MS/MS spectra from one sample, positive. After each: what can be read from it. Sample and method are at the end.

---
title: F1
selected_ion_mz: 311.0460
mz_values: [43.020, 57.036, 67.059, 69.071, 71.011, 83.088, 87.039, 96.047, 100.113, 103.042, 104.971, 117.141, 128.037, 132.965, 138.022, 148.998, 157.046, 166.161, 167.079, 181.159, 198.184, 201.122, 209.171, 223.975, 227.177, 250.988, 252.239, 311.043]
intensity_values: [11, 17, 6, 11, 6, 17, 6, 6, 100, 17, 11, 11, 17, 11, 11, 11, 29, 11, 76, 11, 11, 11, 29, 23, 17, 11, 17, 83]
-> By mass alone: 100.113 C6H14N+, 69.071 C5H9+, 43.020 C2H3O+. Observed at 2.4 min.

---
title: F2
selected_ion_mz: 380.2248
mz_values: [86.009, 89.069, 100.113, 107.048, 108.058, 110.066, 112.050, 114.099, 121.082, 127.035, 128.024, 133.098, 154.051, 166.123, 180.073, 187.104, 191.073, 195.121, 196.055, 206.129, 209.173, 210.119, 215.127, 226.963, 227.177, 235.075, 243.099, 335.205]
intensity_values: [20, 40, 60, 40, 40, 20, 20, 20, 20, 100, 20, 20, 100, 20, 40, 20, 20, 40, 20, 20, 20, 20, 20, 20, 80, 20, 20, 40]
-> Precursor loses CH3NO to 335.205. By mass alone: 112.050 C4H6N3O+, 100.113 C6H14N+. Observed at 2.4 min.

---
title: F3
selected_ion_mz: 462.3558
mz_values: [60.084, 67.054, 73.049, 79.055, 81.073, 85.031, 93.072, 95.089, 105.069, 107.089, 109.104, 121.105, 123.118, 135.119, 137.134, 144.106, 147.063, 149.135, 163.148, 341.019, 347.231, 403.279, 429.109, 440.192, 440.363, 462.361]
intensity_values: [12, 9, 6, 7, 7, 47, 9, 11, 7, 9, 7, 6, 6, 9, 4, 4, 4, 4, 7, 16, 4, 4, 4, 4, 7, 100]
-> Tentative composition C26H49NNaO4+. This ion alone may not settle the call. Observed at 2.4 min.

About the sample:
Organism: Haliotis discus hannai
Mass spectrometer: ABI Sciex 5600 TripleTOF
Sample metadata: treatment: 31 °C acute heat for 3 hours; method: positive ion mode, HILIC; acclimation: 30 °C for 62 days; material: hepatopancreas; heat exposure: group H exposure to 31°C for 3hours; chromatography: HILIC; Acquity UPLC BEH Amide (100 x 2.1mm, 1.7µm)
Dataset: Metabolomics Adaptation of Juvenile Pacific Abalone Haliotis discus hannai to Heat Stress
